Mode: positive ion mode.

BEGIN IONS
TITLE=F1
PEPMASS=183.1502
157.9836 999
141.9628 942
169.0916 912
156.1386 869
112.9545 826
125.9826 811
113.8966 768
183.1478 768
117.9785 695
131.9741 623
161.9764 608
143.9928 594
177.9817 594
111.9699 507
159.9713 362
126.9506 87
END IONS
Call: Mass differences fit HCN to 156.1386. Retention 6.2 min.

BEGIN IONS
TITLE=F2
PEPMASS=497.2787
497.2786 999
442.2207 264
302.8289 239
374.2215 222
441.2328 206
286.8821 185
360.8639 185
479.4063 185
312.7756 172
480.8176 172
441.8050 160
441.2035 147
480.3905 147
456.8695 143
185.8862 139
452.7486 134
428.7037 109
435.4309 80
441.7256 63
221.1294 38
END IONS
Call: Best ion formula, uncertain: C28H43NaO4P+. Another ion of the same compound would help confirm this. Much of the strong signal is not assigned to this ion. Retention 7.7 min.

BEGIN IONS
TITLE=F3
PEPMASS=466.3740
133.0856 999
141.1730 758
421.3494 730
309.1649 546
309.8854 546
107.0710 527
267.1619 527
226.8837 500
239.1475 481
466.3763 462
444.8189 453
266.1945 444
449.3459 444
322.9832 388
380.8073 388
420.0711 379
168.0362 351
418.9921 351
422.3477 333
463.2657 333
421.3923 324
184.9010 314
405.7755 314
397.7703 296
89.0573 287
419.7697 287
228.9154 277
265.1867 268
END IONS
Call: Mass differences fit NH3 to 449.3459. Retention 7.8 min.

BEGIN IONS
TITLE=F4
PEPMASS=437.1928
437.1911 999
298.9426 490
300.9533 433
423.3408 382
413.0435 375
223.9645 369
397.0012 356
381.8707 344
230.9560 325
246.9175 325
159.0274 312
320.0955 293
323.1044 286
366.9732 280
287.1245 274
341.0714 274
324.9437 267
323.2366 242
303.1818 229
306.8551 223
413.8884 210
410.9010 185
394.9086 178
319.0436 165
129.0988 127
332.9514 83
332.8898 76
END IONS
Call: Best ion formula, uncertain: C24H30NaO6+. Another ion of the same compound would help confirm this. Much of the strong signal is not assigned to this ion. Retention 5.4 min.

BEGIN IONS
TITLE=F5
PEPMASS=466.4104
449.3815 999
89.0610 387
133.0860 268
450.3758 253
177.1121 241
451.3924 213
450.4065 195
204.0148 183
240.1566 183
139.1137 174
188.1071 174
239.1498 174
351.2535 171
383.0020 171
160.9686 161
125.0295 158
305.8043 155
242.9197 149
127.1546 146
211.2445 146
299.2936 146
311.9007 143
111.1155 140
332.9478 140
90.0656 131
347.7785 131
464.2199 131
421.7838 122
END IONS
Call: Unknown. Retention 8.0 min.

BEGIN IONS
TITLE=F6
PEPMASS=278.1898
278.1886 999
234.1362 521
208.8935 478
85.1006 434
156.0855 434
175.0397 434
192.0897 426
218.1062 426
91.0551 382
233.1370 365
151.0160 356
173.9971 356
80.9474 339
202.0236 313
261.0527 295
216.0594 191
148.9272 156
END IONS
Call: Best ion formula, uncertain: C20H24N+. This scan alone may not settle the call. Much of the strong signal is not assigned to this ion. Retention 7.0 min.

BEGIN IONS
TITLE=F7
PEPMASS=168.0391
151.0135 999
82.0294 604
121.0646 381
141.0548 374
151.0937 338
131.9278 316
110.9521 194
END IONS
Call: Mass differences fit NH3 to 151.0135. Retention 6.6 min.

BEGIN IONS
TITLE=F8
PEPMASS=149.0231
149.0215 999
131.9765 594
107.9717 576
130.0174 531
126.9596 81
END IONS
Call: Reads as inorganic or metal-containing ion. Retention 6.6 min.

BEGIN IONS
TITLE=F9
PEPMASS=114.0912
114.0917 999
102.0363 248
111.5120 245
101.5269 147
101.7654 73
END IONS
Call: Best ion formula, uncertain: C6H12NO+. Possibly formed in the source. Retention 7.4 min.

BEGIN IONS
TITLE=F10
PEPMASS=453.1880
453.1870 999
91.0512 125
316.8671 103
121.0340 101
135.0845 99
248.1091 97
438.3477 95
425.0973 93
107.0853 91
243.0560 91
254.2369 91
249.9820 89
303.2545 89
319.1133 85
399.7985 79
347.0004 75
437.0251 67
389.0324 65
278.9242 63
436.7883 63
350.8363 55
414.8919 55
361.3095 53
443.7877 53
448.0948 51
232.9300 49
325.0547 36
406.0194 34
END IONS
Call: Best ion formula, uncertain: C24H30NaO7+. Another ion of the same compound would help confirm this. Retention 5.3 min.

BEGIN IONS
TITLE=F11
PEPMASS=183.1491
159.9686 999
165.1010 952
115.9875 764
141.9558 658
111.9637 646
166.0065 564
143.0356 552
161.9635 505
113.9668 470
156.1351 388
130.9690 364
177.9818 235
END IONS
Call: Best ion formula, uncertain: C10H19N2O+. This spectrum alone may not be enough to confirm it. Much of the strong signal is not assigned to this ion. Retention 7.0 min.

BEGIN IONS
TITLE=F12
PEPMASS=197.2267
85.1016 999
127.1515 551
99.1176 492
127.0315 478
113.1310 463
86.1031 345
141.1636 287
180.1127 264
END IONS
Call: Best ion formula, uncertain: C14H29+. This scan alone may not settle the call. Retention 7.5 min.

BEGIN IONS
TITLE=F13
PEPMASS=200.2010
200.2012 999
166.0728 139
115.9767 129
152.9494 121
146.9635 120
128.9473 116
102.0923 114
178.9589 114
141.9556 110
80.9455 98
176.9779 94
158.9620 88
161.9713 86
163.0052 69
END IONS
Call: Likely formula C12H25NO ([M+H]+, ion C12H26NO+). Retention 6.8 min.

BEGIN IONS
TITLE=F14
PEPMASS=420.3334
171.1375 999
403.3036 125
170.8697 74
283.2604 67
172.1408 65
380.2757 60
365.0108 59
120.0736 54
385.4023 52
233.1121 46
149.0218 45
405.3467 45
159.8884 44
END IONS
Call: Tentative formulas, best first: C22H46NO6+ (score 0.47, explains 30%). Retention 7.6 min.

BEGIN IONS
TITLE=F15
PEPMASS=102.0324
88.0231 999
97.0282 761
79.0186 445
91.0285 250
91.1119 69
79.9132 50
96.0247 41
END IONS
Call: Unassigned. Retention 6.4 min.

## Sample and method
Sample origin: Homo sapiens
Instrument: maXis
Method: C18 reverse phase, ESI positive, maXis
Extract: ethanol-water (1:1)
Material: skin swab
Clinical group: healthy
Project: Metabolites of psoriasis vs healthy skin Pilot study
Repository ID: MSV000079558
